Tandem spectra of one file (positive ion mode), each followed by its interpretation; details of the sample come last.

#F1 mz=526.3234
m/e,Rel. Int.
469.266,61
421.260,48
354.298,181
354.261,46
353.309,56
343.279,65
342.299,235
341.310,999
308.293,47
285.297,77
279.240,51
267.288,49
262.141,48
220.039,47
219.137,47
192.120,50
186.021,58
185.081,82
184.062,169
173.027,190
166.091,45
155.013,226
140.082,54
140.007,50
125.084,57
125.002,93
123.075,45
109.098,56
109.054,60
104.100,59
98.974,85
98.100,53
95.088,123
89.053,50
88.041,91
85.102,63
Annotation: Tentative composition C26H50NNaO6P+. This ion alone may not settle the call. tR 7.0 min.

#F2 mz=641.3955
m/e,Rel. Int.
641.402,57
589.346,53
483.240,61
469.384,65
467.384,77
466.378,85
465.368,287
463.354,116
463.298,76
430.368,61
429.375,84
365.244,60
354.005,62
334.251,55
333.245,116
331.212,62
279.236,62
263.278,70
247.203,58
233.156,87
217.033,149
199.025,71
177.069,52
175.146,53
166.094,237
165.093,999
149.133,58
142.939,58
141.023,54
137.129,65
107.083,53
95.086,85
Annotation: Low-mass fragments fit 149.133 C11H17+, 95.086 C7H11+. No confident formula. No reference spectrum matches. tR 7.6 min.

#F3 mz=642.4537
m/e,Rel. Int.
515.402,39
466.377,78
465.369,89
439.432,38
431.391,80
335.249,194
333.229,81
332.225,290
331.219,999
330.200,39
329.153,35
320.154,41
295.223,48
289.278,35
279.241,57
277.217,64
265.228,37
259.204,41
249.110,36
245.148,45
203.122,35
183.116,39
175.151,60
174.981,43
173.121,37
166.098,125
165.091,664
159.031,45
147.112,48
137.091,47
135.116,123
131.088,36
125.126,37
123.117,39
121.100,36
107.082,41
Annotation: Tentative composition C35H64NO9+. This ion alone may not settle the call. tR 7.9 min.

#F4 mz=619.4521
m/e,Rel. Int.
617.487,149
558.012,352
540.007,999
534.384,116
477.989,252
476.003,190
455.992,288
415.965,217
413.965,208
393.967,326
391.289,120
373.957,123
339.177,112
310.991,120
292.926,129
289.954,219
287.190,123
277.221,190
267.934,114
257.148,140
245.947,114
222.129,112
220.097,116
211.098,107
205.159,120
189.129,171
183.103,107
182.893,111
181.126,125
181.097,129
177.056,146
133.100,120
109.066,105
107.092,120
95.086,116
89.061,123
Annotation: Low-mass fragments fit 133.100 C10H13+. No confident formula. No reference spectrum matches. tR 8.7 min.

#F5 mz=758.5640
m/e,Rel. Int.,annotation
679.438,57,
661.329,54,
562.359,69,
511.284,64,
488.295,59,
447.307,92,
389.287,63,
389.248,105,C27H33O2+
322.271,106,
321.270,55,
233.173,60,
205.142,113,C10H21O4+
204.168,60,
191.127,98,C9H19O4+
184.073,999,C5H15NO4P+
177.165,68,
177.118,69,
161.117,74,C8H17O3+
147.099,92,
146.091,56,
143.111,67,
139.110,56,
133.084,64,
131.105,55,
117.089,83,
103.068,74,
90.062,66,
Annotation: Ion C42H81NO8P+, likely [M+H]+ of C42H80NO8P; structure open. Class: Glycerophospholipids. A better scan would help confirm this. Confidence 0.92. tR 9.2 min.

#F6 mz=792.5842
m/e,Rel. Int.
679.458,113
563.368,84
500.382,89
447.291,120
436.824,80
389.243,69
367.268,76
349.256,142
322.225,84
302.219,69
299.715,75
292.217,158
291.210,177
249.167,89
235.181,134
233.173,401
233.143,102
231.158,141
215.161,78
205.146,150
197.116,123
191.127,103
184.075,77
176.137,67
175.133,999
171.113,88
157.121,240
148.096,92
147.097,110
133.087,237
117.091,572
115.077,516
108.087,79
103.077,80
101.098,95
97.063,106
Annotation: Low-mass fragments fit 148.096 C6H14NO3+, 117.091 C6H13O2+. No confident formula. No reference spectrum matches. tR 9.8 min.

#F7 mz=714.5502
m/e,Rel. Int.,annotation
681.411,48,
677.485,73,
622.397,57,
617.510,66,C39H69O5+ loss of CH7NO4
598.429,52,C33H60NO8+
563.371,73,
555.880,58,
534.491,73,
517.478,92,
516.474,184,C34H62NO2+
506.353,73,
505.479,55,
504.313,52,C25H46NO9+
479.294,48,
447.302,99,
445.232,61,
442.313,60,C24H44NO6+
370.241,52,C16H36NO8+
369.312,64,
331.249,62,
331.215,80,
306.276,53,
297.264,49,
274.167,55,
264.267,74,C18H34N+
263.260,172,
262.251,999,C18H32N+
262.215,61,C17H28NO+
255.155,68,
250.252,145,C17H32N+
233.171,92,
189.112,48,C9H17O4+
175.128,78,
157.105,57,
148.074,65,
101.085,50,
Annotation: Probably HexCer 34:2;O3, C40H75NO9, as [M+H]+. Confidence 0.76. tR 9.8 min.

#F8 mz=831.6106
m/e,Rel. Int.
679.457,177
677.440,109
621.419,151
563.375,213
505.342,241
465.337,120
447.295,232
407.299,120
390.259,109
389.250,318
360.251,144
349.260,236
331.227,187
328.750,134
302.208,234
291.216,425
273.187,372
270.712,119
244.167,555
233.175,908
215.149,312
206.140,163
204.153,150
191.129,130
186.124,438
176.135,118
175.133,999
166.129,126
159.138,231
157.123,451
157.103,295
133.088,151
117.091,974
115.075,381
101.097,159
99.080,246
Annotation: Low-mass fragments fit 159.138 C9H19O2+, 117.091 C6H13O2+, 115.075 C6H11O2+. No confident formula. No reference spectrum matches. tR 10.0 min.

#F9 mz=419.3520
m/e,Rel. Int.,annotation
419.356,34,
251.072,50,
235.054,40,
209.116,51,C12H17O3+
176.141,42,
175.159,77,
154.060,128,
153.054,999,C8H9O3+
141.057,40,
135.113,39,
125.060,142,C7H9O2+
Annotation: Composition C27H47O3+; not identified further. A better scan would help confirm this. Confidence 0.91. tR 10.4 min.
Structure candidates for C27H46O3 [M+H]+, most likely first: methyl 4-nonadecoxybenzoate, CCCCCCCCCCCCCCCCCCCOc1ccc(C(=O)OC)cc1, p=0.16; none of these, p=0.84

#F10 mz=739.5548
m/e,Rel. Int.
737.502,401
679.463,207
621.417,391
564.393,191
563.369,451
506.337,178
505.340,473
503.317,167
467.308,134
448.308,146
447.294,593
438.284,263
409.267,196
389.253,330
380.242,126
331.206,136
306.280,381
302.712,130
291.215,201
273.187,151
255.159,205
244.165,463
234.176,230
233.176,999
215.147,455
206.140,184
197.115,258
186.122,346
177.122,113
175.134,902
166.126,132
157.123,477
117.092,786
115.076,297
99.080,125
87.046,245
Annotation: Low-mass fragments fit 115.076 C6H11O2+, 99.080 C6H11O+. No confident formula. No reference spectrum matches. tR 10.4 min.

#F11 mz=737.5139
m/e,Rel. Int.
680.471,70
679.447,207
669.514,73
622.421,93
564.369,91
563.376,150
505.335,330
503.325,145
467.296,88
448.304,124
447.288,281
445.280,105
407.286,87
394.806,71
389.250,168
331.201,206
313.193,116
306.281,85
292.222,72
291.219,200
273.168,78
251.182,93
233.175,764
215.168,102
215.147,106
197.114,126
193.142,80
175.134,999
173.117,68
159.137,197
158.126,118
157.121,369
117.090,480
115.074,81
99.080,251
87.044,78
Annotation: Low-mass fragments fit 173.117 C9H17O3+, 99.080 C6H11O+, 87.044 C4H7O2+. No confident formula. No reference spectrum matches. tR 10.5 min.

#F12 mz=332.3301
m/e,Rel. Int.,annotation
332.334,57,
241.272,154,
240.270,452,
92.057,73,
91.055,999,C7H7+
Annotation: Likely Benzyl-dimethyl-tetradecylammonium, CCCCCCCCCCCCCC[N+](C)(C)Cc1ccccc1 or a close isomer (C23H42N, [M]+). Class: Benzene and substituted derivatives. A better scan would help confirm this. Confidence 0.90. tR 12.1 min.
Structure candidates for C23H42N [M]+, most likely first: Benzyl-dimethyl-tetradecylammonium, CCCCCCCCCCCCCC[N+](C)(C)Cc1ccccc1, p=0.90; none of these, p=0.10

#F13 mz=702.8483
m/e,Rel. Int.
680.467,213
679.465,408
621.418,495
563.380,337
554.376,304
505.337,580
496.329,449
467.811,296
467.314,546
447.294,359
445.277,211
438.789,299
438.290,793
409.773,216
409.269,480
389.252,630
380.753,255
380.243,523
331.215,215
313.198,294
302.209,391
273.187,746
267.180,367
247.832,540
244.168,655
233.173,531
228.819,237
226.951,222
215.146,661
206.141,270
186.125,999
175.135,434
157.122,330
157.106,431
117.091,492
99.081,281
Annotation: Low-mass fragments fit 157.122 C9H17O2+, 117.091 C6H13O2+. No confident formula. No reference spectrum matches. tR 13.0 min.

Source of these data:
Sample origin: Mus musculus
Instrument: maXis
Preparation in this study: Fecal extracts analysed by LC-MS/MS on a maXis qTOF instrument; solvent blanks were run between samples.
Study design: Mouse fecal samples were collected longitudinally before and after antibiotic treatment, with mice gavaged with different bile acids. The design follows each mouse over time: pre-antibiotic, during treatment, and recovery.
Material: feces
Treatment: antibiotics (ampicillin, vancomycin, neomycin, metronidazole) and bile acid gavage
Time: 48 hours
Method: maXis qTOF, LC-MS/MS
Title: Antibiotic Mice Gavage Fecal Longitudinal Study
